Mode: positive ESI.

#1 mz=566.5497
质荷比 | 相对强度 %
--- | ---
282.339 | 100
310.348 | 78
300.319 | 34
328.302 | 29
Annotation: Best ion formula, uncertain: C36H72NO3+. A better scan would help confirm this. Some main peaks are unassigned, so the spectrum may be mixed. RT 23.4 min.

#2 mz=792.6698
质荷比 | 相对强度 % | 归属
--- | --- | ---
612.586 | 100 | 
264.251 | 45 | 
630.606 | 36 | C38H80NO5+
614.590 | 11 | 
600.683 | 4 | 
Annotation: Tentatively the lipid HexCer 42:2;O2 (C48H91NO8, [M+H-H2O]+). RT 23.4 min.

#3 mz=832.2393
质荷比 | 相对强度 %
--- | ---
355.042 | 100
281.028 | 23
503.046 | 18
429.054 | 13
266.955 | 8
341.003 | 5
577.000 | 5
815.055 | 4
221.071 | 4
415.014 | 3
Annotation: Reads as siloxane background ion. A better scan would help confirm this. RT 23.5 min.

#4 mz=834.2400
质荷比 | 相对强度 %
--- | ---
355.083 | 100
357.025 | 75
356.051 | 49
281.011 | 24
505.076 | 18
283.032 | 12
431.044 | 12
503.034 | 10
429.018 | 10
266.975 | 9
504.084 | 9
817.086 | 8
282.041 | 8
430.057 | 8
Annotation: Reads as siloxane background ion. A better scan would help confirm this. RT 23.5 min.

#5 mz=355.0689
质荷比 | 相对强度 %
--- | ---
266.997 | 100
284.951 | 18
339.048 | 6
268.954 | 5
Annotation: Reads as siloxane background ion. A better scan would help confirm this. RT 23.5 min.

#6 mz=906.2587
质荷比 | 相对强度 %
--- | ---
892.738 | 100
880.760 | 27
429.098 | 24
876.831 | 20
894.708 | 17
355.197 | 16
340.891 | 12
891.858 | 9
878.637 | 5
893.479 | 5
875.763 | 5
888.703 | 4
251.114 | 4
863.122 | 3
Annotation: Reads as siloxane background ion. A better scan would help confirm this. RT 24.1 min.

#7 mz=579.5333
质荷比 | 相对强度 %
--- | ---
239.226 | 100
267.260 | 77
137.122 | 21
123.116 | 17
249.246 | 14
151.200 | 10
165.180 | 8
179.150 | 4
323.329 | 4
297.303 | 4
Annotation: Best ion formula, uncertain: C37H71O4+. A better scan would help confirm this. RT 24.1 min.

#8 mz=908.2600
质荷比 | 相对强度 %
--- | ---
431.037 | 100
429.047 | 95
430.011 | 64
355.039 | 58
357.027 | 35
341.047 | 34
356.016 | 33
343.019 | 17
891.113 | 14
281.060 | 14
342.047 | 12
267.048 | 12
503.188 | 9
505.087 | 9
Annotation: Reads as siloxane background ion. A better scan would help confirm this. RT 24.2 min.

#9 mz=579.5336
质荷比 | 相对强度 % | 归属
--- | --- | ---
579.535 | 100 | precursor
95.085 | 49 | C7H11+
109.101 | 35 | C8H13+
123.117 | 20 | C9H15+
97.101 | 20 | C7H13+
239.237 | 13 | C16H31O+
137.133 | 10 | C10H17+
111.117 | 10 | C8H15+
267.268 | 9 | C18H35O+
151.148 | 4 | C11H19+
165.164 | 3 | C12H21+
125.133 | 2 | C9H17+
249.258 | 2 | C18H33+
221.226 | 2 | C16H29+
Annotation: Best ion formula, uncertain: C37H71O4+. A better scan would help confirm this. RT 24.2 min.

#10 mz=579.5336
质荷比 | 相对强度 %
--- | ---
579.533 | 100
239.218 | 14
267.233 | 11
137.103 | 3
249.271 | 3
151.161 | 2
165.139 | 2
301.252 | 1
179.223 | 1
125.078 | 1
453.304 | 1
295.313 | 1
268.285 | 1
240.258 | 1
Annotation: Composition C37H71O4+; not identified further. A better scan would help confirm this. RT 24.3 min.

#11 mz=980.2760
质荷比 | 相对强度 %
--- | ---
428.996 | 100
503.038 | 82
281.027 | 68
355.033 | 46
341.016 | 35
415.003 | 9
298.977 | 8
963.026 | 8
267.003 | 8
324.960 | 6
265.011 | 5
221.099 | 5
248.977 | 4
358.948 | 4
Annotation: Reads as siloxane background ion. A better scan would help confirm this. RT 24.6 min.

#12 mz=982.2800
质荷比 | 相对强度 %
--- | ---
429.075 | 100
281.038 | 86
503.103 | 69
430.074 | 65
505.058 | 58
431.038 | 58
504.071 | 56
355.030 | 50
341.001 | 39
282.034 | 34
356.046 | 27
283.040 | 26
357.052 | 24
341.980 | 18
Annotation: Reads as siloxane background ion. A better scan would help confirm this. RT 24.6 min.

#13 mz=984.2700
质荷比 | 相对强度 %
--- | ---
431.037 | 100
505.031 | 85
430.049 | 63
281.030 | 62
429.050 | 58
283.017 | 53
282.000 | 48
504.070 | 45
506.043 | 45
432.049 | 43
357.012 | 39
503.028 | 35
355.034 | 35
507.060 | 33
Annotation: Reads as siloxane background ion. A better scan would help confirm this. RT 24.6 min.

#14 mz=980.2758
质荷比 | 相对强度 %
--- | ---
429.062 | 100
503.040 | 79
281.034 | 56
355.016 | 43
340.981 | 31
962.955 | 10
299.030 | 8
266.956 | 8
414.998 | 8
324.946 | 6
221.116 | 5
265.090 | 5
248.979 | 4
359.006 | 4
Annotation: Reads as siloxane background ion. A better scan would help confirm this. RT 24.7 min.

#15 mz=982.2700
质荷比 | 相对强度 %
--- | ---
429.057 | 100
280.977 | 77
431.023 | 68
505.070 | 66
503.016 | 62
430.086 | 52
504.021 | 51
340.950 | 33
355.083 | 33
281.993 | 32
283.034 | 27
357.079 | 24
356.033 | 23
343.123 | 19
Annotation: Reads as siloxane background ion. A better scan would help confirm this. RT 24.7 min.

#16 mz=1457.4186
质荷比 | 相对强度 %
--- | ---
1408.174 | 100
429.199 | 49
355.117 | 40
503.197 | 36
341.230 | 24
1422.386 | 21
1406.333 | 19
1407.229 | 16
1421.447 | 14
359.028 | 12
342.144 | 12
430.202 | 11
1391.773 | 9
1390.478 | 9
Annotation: Precursor loses H2O + NH3 to 1422.386, HCl to 1421.447. No confident formula. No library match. RT 24.8 min.

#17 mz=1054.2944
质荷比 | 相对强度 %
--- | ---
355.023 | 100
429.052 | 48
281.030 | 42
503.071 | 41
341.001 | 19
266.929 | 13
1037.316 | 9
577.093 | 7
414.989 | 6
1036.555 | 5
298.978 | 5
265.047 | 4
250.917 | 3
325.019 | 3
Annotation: Reads as siloxane background ion. A better scan would help confirm this. RT 25.0 min.

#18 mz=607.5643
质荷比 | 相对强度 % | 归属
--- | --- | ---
607.565 | 100 | precursor
95.085 | 60 | C7H11+
109.101 | 40 | C8H13+
97.101 | 27 | C7H13+
123.117 | 23 | C9H15+
267.268 | 16 | C18H35O+
111.117 | 15 | C8H15+
137.132 | 11 | C10H17+
249.258 | 5 | C18H33+
151.148 | 4 | C11H19+
125.132 | 4 | C9H17+
495.265 | 3 | 
165.164 | 2 | 
99.080 | 2 | 
Annotation: Composition C39H75O4+; not identified further. RT 25.1 min.

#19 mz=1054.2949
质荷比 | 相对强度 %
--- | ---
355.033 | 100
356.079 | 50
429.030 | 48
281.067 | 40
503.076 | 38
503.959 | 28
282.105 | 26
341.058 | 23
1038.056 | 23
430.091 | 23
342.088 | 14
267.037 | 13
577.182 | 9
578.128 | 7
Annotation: Reads as siloxane background ion. A better scan would help confirm this. RT 25.2 min.

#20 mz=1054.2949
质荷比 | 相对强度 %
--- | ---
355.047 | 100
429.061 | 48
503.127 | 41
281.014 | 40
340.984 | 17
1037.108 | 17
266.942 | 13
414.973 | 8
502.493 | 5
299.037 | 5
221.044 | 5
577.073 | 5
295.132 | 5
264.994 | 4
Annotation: Reads as siloxane background ion. A better scan would help confirm this. RT 25.2 min.

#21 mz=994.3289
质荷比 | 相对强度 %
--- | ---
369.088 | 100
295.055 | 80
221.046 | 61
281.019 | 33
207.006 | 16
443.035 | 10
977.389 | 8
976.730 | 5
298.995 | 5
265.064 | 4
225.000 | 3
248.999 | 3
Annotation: Reads as siloxane background ion. A better scan would help confirm this. RT 25.4 min.

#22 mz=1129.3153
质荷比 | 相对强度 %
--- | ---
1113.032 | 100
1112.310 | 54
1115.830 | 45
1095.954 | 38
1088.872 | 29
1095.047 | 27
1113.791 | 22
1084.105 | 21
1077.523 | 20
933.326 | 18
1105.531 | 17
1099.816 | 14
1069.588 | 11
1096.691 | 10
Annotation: Reads as siloxane background ion. A better scan would help confirm this. RT 25.4 min.

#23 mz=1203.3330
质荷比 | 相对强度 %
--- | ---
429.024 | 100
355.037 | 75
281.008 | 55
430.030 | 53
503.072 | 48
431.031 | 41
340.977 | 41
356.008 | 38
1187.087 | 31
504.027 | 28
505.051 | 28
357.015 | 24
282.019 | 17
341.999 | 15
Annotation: Reads as siloxane background ion. A better scan would help confirm this. RT 25.7 min.

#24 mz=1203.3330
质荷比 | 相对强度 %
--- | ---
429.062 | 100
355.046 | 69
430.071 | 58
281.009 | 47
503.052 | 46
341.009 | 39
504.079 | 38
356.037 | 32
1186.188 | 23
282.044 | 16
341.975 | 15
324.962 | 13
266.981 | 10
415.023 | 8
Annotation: Reads as siloxane background ion. A better scan would help confirm this. RT 25.7 min.

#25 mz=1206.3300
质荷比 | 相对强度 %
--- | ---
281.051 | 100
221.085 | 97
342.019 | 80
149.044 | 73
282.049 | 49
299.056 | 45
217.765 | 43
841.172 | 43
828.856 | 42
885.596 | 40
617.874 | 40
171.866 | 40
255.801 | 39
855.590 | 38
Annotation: Reads as siloxane background ion. A better scan would help confirm this. RT 25.8 min.

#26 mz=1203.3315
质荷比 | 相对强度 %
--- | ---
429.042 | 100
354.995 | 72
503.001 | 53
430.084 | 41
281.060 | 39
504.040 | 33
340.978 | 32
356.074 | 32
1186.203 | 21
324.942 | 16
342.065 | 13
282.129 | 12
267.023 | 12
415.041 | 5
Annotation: Reads as siloxane background ion. A better scan would help confirm this. RT 25.9 min.

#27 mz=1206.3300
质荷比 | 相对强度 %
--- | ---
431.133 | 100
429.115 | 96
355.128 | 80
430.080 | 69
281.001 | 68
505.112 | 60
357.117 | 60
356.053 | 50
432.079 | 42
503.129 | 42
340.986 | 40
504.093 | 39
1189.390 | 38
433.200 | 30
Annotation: Reads as siloxane background ion. A better scan would help confirm this. RT 25.9 min.

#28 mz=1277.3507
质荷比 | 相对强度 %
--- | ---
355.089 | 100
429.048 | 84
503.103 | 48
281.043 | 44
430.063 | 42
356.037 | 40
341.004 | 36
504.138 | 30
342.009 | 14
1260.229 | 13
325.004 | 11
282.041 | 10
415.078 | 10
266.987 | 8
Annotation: Reads as siloxane background ion. A better scan would help confirm this. RT 26.1 min.

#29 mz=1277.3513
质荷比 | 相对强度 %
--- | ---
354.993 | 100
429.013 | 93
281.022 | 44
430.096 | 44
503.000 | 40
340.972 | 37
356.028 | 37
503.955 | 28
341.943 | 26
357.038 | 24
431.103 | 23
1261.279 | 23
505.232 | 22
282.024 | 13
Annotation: Reads as siloxane background ion. A better scan would help confirm this. RT 26.3 min.

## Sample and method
Species: Homo sapiens
Acquired on: LTQ Velos ETD
Method: lipidomics LC-MS/MS positive mode
Clinical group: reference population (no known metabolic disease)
Material: cerebrospinal fluid
Study: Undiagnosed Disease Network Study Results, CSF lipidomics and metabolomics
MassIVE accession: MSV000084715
